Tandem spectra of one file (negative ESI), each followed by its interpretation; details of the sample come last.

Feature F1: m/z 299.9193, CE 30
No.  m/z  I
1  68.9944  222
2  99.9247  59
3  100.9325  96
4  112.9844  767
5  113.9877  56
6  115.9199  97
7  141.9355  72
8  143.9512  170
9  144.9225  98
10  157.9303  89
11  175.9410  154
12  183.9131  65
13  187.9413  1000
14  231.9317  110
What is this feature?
Reads as inorganic or metal-containing ion. Elutes at 25.4 min.

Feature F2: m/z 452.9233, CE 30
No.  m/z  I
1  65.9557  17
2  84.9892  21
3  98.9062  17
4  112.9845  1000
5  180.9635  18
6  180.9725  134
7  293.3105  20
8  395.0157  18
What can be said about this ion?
Reads as inorganic or metal-containing ion. Elutes at 25.4 min.

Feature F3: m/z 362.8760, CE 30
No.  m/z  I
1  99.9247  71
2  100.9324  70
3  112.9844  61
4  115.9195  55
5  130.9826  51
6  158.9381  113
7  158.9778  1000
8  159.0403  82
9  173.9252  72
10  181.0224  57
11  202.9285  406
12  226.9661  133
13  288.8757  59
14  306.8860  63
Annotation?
Reads as inorganic or metal-containing ion. The spectrum may be mixed. Elutes at 25.4 min.

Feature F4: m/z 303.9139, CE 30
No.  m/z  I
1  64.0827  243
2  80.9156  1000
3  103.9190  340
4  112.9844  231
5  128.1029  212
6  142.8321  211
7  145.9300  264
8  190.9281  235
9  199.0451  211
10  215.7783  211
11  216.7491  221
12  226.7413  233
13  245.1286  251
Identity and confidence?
Reads as inorganic or metal-containing ion. Elutes at 25.4 min.

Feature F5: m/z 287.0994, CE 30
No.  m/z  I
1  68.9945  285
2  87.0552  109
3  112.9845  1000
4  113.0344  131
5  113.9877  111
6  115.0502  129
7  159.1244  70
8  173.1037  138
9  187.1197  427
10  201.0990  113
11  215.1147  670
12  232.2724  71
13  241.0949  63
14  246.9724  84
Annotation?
Mass differences fit C3H2O3 to 201.0990. Elutes at 25.4 min.

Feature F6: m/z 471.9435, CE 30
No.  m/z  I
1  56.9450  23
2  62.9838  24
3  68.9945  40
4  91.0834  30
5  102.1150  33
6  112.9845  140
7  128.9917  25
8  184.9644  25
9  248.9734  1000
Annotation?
Reads as inorganic or metal-containing ion. Elutes at 25.4 min.

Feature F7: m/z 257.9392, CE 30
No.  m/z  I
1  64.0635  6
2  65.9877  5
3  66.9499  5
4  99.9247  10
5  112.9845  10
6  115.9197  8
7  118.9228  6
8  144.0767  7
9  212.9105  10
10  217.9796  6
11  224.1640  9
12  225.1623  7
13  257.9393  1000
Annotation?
Reads as inorganic or metal-containing ion. Elutes at 25.5 min.

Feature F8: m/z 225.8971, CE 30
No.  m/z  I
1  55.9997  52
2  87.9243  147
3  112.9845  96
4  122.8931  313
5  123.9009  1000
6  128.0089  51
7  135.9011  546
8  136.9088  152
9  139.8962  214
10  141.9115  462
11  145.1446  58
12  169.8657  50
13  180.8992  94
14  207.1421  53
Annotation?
Reads as inorganic or metal-containing ion. Elutes at 25.5 min.

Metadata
Instrument: Thermo Q Exactive HF-X Orbitrap
Run details: run type: pooled QC; method: reversed phase C30, polarity switching; sample source: Plasma VLDL Fraction; chromatography: Reversed phase; Thermo Accucore C30 (150 x 2.1 mm, 2.6 µm); material: Blood (plasma)
Study: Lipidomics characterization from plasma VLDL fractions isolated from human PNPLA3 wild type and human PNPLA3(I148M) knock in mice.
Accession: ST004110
